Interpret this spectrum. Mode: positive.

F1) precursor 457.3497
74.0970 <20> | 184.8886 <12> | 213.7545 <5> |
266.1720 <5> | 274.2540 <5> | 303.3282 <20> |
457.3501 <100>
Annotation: The ion is C24H50NaO6+. This ion alone may not settle the call. Elutes at 383 s.

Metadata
Organism or sample type: Bacillus subtilis
Acquired on: Q Exactive HF
Preparation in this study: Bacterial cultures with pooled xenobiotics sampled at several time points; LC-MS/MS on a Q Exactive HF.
Treatment: control (no xenobiotics)
Method: Q Exactive HF
Time: time point 4
Study: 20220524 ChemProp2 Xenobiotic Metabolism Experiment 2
